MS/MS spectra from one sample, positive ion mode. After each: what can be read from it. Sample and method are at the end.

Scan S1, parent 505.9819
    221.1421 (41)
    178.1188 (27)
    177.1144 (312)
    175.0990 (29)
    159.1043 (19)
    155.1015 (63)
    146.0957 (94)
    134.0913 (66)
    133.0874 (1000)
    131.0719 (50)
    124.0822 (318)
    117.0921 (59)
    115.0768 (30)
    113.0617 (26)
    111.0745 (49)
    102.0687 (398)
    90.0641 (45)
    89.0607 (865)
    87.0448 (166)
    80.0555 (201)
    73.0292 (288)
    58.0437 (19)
Small ions: 117.0921 C6H13O2+, 89.0607 C4H9O2+, 87.0448 C4H7O2+, 73.0292 C3H5O2+. No confident formula. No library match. Retention 4.6 min.

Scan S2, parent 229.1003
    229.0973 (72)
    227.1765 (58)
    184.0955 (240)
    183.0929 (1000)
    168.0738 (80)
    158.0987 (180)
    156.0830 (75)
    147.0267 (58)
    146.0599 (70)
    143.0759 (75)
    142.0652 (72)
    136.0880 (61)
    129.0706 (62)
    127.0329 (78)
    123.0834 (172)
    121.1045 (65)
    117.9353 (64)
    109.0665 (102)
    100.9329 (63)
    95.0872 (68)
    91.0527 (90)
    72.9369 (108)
Precursor loses CH2O2 to 183.0929. Formula candidates: C10H17N2O2S+ 0.49. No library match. Retention 2.9 min.

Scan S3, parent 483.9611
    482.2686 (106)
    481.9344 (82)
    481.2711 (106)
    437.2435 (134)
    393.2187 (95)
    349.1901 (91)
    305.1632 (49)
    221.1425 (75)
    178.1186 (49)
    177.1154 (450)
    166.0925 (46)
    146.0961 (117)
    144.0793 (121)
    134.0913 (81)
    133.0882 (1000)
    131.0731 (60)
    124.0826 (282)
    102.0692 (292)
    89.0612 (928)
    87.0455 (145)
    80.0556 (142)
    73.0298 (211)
Small ions: 87.0455 C4H7O2+, 73.0298 C3H5O2+. No confident formula. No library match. Retention 4.5 min.

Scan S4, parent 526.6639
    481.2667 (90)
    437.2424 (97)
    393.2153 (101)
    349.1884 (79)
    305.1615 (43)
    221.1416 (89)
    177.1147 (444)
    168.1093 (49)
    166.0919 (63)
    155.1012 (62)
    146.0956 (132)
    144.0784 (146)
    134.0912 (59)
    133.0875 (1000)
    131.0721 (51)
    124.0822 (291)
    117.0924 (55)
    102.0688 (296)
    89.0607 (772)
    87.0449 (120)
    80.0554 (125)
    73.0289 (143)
Small ions: 117.0924 C6H13O2+, 89.0607 C4H9O2+, 87.0449 C4H7O2+, 73.0289 C3H5O2+. No confident formula. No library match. Retention 4.6 min.

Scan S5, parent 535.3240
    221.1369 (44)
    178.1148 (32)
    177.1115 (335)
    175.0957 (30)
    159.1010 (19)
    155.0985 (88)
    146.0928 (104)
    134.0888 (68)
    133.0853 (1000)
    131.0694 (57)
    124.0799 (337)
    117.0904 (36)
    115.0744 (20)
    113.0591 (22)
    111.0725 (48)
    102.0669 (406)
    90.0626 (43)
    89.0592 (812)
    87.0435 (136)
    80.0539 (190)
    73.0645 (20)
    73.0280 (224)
Small ions: 89.0592 C4H9O2+, 87.0435 C4H7O2+, 73.0280 C3H5O2+. No confident formula. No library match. Retention 4.6 min.

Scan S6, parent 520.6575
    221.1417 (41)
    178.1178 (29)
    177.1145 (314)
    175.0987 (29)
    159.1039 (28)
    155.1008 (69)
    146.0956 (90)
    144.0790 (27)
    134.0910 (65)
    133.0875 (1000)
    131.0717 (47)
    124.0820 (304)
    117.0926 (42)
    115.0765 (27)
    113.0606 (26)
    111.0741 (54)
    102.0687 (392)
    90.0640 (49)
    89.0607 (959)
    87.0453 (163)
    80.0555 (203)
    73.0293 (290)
Small ions: 89.0607 C4H9O2+, 87.0453 C4H7O2+, 73.0293 C3H5O2+. No confident formula. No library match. Retention 4.6 min.

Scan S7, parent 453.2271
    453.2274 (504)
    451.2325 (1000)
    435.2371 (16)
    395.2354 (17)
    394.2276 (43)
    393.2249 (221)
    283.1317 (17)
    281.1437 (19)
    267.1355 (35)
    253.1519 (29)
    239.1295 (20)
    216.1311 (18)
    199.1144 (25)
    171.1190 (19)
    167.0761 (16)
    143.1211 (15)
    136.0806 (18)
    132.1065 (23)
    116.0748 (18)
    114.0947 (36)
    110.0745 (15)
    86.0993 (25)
Ion formula probably C19H37N2O8S+. A better scan would help confirm this. Much of the strong signal is not assigned to this ion. Retention 3.6 min.

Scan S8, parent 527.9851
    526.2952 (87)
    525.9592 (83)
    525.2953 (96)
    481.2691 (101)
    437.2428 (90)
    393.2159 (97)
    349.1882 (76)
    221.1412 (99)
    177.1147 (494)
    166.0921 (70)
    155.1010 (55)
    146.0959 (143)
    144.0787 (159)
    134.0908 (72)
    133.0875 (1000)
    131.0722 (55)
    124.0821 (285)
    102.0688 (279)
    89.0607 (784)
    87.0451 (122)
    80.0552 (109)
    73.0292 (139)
Small ions: 89.0607 C4H9O2+, 87.0451 C4H7O2+, 73.0292 C3H5O2+. No confident formula. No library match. Retention 4.6 min.

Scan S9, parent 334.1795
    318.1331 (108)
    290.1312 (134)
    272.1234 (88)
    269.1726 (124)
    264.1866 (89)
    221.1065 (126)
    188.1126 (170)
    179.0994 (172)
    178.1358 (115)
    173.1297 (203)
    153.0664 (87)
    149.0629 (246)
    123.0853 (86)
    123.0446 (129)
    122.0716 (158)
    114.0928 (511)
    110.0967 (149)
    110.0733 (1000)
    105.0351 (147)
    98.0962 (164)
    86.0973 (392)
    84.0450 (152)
Small ions: 110.0967 C7H12N+, 98.0962 C6H12N+, 86.0973 C5H12N+, 84.0450 C4H6NO+. No confident formula. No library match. Retention 3.1 min.

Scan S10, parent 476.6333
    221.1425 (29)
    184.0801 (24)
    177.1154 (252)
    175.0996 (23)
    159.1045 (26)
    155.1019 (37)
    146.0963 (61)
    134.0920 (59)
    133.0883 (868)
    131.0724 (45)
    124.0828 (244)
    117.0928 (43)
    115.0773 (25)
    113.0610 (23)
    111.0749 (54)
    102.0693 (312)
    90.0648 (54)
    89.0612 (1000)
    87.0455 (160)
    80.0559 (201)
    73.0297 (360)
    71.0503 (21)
Small ions: 146.0963 C10H12N+, 87.0455 C4H7O2+, 73.0297 C3H5O2+. No confident formula. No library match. Retention 4.5 min.

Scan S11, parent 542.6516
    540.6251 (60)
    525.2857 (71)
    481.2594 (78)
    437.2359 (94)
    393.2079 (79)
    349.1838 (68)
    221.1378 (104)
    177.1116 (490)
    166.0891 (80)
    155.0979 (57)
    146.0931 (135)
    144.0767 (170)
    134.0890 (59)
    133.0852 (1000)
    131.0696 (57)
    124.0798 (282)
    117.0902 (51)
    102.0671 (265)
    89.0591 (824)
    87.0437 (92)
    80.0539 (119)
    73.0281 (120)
Small ions: 89.0591 C4H9O2+, 87.0437 C4H7O2+, 73.0281 C3H5O2+. No confident formula. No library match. Retention 4.6 min.

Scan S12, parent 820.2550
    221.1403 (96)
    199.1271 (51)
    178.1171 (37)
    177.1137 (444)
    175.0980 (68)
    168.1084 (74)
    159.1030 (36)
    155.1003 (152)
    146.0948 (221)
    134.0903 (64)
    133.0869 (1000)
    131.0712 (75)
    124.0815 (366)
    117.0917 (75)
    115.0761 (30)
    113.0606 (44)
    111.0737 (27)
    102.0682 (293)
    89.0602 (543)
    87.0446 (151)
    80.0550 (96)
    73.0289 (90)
Small ions: 89.0602 C4H9O2+, 87.0446 C4H7O2+, 73.0289 C3H5O2+. No confident formula. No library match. Retention 5.0 min.

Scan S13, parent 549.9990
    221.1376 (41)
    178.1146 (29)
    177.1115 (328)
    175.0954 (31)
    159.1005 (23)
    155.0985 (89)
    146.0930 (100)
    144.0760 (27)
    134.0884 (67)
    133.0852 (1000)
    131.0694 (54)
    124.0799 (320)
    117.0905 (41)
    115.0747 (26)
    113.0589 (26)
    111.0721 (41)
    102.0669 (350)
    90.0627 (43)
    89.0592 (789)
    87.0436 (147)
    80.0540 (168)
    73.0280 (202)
Small ions: 89.0592 C4H9O2+, 87.0436 C4H7O2+, 73.0280 C3H5O2+. No confident formula. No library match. Retention 4.6 min.

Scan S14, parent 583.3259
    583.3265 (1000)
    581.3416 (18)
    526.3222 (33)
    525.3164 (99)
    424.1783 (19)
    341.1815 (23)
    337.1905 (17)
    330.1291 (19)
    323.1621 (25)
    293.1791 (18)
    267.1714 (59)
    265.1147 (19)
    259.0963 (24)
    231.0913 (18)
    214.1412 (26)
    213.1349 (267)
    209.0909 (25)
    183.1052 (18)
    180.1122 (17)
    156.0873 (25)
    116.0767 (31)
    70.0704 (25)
Ion formula probably C32H48NaO8+. A better scan would help confirm this. Retention 3.9 min.

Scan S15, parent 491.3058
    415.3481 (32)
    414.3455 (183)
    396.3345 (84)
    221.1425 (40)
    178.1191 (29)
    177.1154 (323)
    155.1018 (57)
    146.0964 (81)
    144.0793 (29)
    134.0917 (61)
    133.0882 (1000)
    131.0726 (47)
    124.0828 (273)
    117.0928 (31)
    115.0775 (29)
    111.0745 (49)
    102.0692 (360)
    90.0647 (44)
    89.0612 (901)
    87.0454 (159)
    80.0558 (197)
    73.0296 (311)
Small ions: 146.0964 C10H12N+, 87.0454 C4H7O2+, 73.0296 C3H5O2+. No confident formula. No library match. Retention 4.6 min.

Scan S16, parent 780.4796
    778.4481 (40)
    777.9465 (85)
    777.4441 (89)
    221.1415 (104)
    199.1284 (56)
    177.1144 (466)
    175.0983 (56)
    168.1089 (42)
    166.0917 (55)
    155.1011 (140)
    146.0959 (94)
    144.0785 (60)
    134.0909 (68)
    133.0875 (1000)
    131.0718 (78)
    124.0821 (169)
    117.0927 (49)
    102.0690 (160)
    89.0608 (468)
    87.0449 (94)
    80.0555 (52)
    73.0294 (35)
Small ions: 89.0608 C4H9O2+, 87.0449 C4H7O2+. No confident formula. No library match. Retention 4.6 min.

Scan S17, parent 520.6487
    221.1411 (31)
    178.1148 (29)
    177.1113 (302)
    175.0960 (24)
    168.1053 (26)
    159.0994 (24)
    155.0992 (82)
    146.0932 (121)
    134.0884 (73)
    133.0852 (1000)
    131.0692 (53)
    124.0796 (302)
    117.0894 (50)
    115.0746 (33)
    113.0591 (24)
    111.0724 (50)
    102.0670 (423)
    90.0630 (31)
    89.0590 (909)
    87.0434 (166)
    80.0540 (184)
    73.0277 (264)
Small ions: 89.0590 C4H9O2+, 87.0434 C4H7O2+, 73.0277 C3H5O2+. No confident formula. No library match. Retention 4.6 min.

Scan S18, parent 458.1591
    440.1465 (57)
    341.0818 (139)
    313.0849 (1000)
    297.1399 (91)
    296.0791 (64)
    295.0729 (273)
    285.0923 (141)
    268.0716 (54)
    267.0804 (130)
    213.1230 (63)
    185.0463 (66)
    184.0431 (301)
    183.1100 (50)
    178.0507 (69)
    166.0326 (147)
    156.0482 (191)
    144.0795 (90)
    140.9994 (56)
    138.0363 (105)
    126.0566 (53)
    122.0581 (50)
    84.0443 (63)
Ion formula probably C19H28N3O8S+. Retention 1.8 min.
Peaks: 440.1465 = C19H26N3O7S+ loss of H2O; 313.0849 = C13H17N2O5S+; 297.1399 = C18H21N2S+; 213.1230 = C10H17N2O3+; 178.0507 = C9H8NO3+; 144.0795 = C10H10N+; 140.9994 = C6H5O2S+; 138.0363 = C7H8NS+; 122.0581 = C7H8NO+; 84.0443 = C4H6NO+

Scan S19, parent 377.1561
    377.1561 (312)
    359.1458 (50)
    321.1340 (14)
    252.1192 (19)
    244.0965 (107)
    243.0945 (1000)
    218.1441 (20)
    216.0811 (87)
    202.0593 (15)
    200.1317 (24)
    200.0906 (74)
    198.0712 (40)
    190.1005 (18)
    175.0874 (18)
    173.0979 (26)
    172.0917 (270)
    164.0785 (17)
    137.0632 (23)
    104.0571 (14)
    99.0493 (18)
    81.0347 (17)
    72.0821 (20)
Formula candidates: C16H29N2O4S2+ 0.20. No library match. Retention 3.4 min.

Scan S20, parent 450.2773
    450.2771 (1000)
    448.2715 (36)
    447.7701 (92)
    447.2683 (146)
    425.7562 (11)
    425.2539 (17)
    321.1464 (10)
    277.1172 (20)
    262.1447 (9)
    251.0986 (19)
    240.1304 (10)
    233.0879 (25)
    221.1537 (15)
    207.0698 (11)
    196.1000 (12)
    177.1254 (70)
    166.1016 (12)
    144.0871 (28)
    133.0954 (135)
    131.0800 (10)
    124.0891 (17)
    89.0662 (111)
Small ions: 133.0954 C5H13N2O2+, 131.0800 C5H11N2O2+. No confident formula. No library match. Retention 4.2 min.

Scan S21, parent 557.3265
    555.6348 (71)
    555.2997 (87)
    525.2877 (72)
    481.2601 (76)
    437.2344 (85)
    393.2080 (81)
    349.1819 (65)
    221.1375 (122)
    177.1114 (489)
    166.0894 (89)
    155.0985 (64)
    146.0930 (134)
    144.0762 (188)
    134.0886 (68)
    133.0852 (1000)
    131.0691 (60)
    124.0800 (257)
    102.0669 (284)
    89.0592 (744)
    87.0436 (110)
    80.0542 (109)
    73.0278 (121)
Small ions: 89.0592 C4H9O2+, 87.0436 C4H7O2+, 73.0278 C3H5O2+. No confident formula. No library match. Retention 4.6 min.

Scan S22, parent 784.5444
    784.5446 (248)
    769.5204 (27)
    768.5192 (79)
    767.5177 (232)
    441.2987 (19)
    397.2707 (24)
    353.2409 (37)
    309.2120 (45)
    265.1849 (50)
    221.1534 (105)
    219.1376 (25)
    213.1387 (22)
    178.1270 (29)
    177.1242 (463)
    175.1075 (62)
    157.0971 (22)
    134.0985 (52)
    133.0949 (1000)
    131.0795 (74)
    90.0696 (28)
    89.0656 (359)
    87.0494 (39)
Precursor loses NH3 to 767.5177. Small ions: 131.0795 C5H11N2O2+. No confident formula. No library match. Retention 4.1 min.

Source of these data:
Organism or sample type: Homo sapiens
Mass spectrometer: maXis
Sample: extract: 90% ethanol, resuspended in 50% methanol; method: C18 RP-UHPLC, positive ESI, Bruker maXis Impact HD; material: feces (swab extract)
Project: feeding study
